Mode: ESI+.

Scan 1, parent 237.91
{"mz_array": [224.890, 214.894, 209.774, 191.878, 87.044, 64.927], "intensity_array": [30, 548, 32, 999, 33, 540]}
Reads as inorganic or metal-containing ion. Elutes at 10.6 min.

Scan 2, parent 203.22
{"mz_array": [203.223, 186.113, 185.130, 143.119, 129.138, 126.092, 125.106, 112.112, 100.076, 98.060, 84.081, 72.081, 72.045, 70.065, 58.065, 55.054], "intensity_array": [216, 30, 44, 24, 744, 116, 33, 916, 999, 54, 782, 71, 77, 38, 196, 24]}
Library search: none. No formula scored well. Elutes at 10.6 min.

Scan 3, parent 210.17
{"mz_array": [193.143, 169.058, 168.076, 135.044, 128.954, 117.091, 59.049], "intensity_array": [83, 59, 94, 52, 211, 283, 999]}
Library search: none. No formula scored well. Elutes at 10.5 min.

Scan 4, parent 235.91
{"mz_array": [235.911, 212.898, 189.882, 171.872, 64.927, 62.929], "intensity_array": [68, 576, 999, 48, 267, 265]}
Reads as inorganic or metal-containing ion. Elutes at 10.6 min.

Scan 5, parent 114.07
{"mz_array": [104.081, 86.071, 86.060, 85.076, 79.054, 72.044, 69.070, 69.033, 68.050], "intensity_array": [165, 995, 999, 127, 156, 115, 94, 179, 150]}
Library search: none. No formula scored well. Elutes at 10.6 min.

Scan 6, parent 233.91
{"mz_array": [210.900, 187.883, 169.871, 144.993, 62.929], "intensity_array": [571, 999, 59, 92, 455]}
Reads as inorganic or metal-containing ion. Elutes at 10.6 min.

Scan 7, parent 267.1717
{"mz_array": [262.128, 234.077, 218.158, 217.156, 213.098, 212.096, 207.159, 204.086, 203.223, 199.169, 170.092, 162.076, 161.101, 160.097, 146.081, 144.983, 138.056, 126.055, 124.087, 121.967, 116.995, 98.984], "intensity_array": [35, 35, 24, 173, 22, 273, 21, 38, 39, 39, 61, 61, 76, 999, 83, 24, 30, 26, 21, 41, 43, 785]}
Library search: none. No formula scored well. Fragments with one fitting formula: 160.097 C7H14NO3+. Elutes at 10.5 min.

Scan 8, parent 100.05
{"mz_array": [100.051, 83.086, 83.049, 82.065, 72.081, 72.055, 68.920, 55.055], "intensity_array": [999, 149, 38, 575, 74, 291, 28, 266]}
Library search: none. No formula scored well. Fragments with one fitting formula: 83.049 C5H7O+, 72.055 C2H6N3+. Elutes at 10.6 min.

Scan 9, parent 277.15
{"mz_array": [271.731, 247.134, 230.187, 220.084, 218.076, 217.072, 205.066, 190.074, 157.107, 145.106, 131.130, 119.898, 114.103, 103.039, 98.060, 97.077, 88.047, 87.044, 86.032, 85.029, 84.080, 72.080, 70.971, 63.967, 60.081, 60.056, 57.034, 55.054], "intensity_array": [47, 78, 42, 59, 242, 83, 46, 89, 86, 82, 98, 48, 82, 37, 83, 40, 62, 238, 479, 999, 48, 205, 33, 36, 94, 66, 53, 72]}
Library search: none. No formula scored well. Fragments with one fitting formula: 114.103 C5H12N3+, 98.060 C5H8NO+, 72.080 C4H10N+, 60.081 C3H10N+, 57.034 C3H5O+, 55.054 C4H7+. Elutes at 10.6 min.

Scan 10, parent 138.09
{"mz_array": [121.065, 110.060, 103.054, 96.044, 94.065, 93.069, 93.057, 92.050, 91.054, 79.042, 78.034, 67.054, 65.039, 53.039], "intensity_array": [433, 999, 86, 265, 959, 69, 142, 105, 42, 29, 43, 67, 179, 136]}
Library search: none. No formula scored well. Fragments with one fitting formula: 121.065 C8H9O+, 110.060 C6H8NO+, 96.044 C5H6NO+, 94.065 C6H8N+, 92.050 C6H6N+, 67.054 C5H7+, 65.039 C5H5+, 53.039 C4H5+. Elutes at 10.5 min.

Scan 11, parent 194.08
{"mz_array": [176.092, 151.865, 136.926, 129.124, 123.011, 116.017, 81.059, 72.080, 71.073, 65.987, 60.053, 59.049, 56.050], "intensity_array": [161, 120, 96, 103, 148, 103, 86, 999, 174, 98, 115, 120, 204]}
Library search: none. No formula scored well. Fragments with one fitting formula: 72.080 C4H10N+, 59.049 C3H7O+, 56.050 C3H6N+. Elutes at 10.5 min.

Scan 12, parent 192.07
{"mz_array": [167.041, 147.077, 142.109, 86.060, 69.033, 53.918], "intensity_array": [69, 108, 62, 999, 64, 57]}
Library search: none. No formula scored well. Fragments with one fitting formula: 86.060 C4H8NO+, 69.033 C4H5O+. Elutes at 10.6 min.

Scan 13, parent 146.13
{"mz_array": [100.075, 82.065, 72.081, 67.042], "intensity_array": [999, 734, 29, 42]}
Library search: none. No formula scored well. Fragments with one fitting formula: 100.075 C5H10NO+. Elutes at 10.6 min.

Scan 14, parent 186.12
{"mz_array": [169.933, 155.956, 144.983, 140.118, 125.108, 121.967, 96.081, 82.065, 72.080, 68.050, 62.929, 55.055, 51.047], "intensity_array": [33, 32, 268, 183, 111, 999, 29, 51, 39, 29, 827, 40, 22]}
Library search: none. No formula scored well. Fragments with one fitting formula: 125.108 C7H13N2+. Elutes at 10.5 min.

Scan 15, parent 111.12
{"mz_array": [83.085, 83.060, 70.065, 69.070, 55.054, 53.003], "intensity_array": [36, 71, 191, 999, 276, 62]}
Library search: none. No formula scored well. Elutes at 10.6 min.

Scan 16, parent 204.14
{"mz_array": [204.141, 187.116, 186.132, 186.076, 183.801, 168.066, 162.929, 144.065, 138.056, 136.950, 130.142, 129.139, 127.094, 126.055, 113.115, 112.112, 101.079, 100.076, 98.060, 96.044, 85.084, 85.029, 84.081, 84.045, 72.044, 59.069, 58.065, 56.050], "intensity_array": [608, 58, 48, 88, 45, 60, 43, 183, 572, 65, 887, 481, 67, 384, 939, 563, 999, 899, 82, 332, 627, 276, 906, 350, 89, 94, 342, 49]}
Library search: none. No formula scored well. Fragments with one fitting formula: 100.076 C5H10NO+, 98.060 C5H8NO+, 96.044 C5H6NO+, 84.081 C5H10N+, 84.045 C4H6NO+, 72.044 C3H6NO+, 58.065 C3H8N+. Elutes at 10.6 min.

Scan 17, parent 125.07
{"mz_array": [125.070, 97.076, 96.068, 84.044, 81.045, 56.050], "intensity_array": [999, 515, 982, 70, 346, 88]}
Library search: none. No formula scored well. Fragments with one fitting formula: 97.076 C5H9N2+, 84.044 C4H6NO+, 81.045 C4H5N2+, 56.050 C3H6N+. Elutes at 10.5 min.

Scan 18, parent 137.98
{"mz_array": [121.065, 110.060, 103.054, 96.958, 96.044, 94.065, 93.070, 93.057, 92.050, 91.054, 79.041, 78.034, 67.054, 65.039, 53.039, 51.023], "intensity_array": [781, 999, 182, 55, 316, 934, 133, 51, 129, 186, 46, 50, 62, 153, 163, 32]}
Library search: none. No formula scored well. Elutes at 10.5 min.

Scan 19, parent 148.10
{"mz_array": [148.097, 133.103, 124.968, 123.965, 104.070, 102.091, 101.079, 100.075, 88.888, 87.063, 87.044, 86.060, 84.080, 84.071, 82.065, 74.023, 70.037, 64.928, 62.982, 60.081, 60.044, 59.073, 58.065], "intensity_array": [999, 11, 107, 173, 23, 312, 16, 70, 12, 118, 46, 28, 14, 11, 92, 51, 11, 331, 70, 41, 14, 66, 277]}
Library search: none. No formula scored well. Fragments with one fitting formula: 82.065 C5H8N+. Elutes at 10.5 min.

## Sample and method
Source: Homo sapiens
Instrument: Q Exactive
Sample: method: pHILIC, Q Exactive, positive mode MS/MS; extract: chloroform/methanol/water (1:3:1); smoking: NonSmoker; material: urine; clinical group: resistant hypertension patients
Data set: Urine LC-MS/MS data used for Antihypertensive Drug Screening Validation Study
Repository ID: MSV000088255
